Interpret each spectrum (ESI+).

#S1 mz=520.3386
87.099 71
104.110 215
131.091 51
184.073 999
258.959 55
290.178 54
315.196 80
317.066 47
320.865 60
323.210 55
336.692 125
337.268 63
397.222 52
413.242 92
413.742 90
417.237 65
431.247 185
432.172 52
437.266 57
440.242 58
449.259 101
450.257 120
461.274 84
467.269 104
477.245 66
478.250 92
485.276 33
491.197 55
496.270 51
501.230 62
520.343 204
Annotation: A weak lead: LPC 18:2, C26H50NO7P, [M+H]+. Elutes at 6.0 min.
Peak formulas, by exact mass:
  m/z 520.343 C26H51NO7P+ (precursor)
  m/z 437.266 C21H42O7P+ (C5H9N lost)
  m/z 184.073 C5H15NO4P+

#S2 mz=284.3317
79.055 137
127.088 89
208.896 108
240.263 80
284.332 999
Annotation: Best ion formula, uncertain: C19H42N+. Elutes at 6.2 min.

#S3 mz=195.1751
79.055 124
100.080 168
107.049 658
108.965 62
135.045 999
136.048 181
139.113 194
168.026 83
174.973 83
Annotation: Likely formula C13H22O ([M+H]+, ion C13H23O+). Some main peaks are unassigned, so the spectrum may be mixed. Elutes at 6.2 min.

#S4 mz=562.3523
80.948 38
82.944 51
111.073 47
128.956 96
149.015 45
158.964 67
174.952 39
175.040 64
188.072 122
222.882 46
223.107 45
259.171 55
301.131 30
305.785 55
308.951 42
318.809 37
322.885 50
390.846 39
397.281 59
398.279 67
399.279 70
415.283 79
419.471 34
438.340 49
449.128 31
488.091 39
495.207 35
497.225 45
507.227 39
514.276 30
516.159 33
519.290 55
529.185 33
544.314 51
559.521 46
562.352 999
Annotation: Ion formula C33H49NNaO5+; adduct and structure open. This scan alone may not settle the call. Elutes at 6.2 min.

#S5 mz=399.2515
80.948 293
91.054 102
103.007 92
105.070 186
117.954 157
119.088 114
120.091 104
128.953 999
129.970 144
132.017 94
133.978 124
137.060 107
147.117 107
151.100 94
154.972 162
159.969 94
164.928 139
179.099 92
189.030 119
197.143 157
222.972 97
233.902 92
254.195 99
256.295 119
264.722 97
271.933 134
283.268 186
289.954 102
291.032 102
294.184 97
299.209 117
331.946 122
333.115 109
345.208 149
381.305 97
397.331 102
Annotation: By mass alone: 147.117 C11H15+, 105.070 C8H9+, 91.054 C7H7+. Elutes at 6.3 min.

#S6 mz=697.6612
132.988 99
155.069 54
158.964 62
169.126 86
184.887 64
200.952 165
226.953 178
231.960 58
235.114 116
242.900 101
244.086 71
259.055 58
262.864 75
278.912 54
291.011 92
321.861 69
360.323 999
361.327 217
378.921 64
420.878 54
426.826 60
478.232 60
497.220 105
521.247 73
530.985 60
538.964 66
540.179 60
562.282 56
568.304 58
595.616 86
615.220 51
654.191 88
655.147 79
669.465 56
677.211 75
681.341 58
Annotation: Best ion formula, uncertain: C44H86N2NaO2+. This scan alone may not settle the call. Elutes at 6.4 min.
Peak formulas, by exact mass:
  m/z 360.323 C22H43NNaO+

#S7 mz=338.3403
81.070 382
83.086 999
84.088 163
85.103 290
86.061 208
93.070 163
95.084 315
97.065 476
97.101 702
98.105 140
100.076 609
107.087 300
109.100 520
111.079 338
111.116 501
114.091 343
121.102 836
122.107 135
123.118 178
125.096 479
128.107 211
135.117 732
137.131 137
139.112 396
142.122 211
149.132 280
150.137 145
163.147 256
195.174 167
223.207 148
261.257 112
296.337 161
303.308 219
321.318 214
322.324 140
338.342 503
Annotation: Likely formula C22H43NO ([M+H]+, ion C22H44NO+). Class: Fatty Acyls. Elutes at 6.5 min.
Peak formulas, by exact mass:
  m/z 338.342 C22H44NO+ (precursor)
  m/z 261.257 C19H33+ (C3H11NO lost)
  m/z 223.207 C15H27O+ (C7H17N lost)
  m/z 195.174 C13H23O+ (C9H21N lost)
  m/z 149.132 C11H17+ (C11H27NO lost)
  m/z 142.122 C8H16NO+ (C14H28 lost)
  m/z 139.112 C9H15O+ (C13H29N lost)
  m/z 135.117 C10H15+
  m/z 128.107 C7H14NO+
  m/z 125.096 C8H13O+
  m/z 121.102 C9H13+
  m/z 114.091 C6H12NO+
  m/z 111.116 C8H15+
  m/z 109.100 C8H13+
  m/z 100.076 C5H10NO+
  m/z 97.101 C7H13+
  m/z 97.065 C6H9O+
  m/z 93.070 C7H9+
  m/z 86.061 C4H8NO+
  m/z 83.086 C6H11+
  m/z 81.070 C6H9+

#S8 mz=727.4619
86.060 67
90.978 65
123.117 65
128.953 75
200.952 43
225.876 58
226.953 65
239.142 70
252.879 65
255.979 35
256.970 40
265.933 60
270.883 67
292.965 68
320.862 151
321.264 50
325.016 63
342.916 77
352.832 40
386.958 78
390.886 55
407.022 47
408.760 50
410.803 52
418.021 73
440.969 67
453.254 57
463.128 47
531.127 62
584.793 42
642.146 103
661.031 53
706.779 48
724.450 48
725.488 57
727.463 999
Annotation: By mass alone: 123.117 C9H15+, 86.060 C4H8NO+. Elutes at 6.6 min.

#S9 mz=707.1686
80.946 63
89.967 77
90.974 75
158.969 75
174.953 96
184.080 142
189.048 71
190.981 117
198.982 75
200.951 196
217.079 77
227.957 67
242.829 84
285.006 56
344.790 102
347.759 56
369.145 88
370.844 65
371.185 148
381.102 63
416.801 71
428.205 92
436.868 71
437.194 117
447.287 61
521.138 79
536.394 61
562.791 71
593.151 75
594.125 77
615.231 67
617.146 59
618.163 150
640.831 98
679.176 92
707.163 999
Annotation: Neutral losses: CO to 679.176. Elutes at 6.6 min.

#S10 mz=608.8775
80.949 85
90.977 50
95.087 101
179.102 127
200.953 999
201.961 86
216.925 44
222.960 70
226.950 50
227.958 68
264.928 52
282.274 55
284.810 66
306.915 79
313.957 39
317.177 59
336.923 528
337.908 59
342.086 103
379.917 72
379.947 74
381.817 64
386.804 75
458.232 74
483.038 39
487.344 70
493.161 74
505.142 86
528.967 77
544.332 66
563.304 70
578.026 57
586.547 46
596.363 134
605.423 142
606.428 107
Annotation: Reads as inorganic or metal-containing ion. This scan alone may not settle the call. Elutes at 6.7 min.

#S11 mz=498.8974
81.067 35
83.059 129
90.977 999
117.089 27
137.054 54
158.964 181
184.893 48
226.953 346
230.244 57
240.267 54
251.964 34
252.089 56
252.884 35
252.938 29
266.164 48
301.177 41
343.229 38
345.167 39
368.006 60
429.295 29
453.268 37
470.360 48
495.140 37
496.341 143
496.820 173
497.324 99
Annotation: Reads as inorganic or metal-containing ion. This scan alone may not settle the call. Elutes at 6.8 min.

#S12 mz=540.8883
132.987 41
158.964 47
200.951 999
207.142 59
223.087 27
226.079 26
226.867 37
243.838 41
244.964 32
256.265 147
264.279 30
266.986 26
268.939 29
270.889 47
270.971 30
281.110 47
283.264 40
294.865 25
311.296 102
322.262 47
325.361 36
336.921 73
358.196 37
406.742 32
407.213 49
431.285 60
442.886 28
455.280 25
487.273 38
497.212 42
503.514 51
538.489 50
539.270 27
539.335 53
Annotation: Reads as inorganic or metal-containing ion. This scan alone may not settle the call. Elutes at 6.8 min.

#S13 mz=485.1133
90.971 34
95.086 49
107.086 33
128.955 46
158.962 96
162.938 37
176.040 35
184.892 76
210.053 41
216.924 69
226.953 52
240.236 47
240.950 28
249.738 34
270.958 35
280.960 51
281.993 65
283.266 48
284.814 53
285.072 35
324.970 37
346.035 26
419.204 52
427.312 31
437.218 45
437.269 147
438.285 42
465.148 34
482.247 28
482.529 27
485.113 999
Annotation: Ion formula C23H21F3N2NaO3S+; adduct and structure open. Another ion of the same compound would help confirm this. Elutes at 6.8 min.

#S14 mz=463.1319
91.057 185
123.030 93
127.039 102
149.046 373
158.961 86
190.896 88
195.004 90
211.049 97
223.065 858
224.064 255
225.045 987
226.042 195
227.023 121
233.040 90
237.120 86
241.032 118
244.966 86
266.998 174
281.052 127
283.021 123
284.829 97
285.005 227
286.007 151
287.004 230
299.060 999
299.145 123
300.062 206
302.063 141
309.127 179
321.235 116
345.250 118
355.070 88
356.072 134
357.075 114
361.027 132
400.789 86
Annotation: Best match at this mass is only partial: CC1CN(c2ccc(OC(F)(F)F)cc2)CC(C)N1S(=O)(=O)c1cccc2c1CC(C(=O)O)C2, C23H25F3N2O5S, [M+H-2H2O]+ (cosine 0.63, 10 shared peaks). Elutes at 6.8 min.

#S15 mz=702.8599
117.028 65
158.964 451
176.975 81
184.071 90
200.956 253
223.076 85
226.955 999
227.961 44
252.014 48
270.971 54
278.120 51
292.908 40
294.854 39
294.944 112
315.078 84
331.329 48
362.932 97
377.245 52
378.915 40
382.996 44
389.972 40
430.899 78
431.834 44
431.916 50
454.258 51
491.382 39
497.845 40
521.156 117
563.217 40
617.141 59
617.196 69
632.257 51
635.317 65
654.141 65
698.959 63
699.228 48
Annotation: Reads as salt cluster ion (C7H14O21P2Na9+). This scan alone may not settle the call. Elutes at 6.8 min.

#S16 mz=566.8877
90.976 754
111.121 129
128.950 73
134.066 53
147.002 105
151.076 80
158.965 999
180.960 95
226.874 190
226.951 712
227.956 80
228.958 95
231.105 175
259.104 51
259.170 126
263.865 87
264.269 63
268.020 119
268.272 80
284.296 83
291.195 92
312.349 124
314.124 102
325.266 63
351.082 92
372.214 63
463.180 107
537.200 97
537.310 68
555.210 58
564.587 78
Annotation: Reads as inorganic or metal-containing ion. This scan alone may not settle the call. Elutes at 6.9 min.

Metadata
Organism: Bifidobacterium breve
Acquired on: maXis
Strain: Bifidobacterium breve JCP7499
Extract: methanol
Material: bacterial culture
Medium: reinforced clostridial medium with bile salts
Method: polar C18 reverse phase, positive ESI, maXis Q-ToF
Time: 72 h anaerobic incubation
Data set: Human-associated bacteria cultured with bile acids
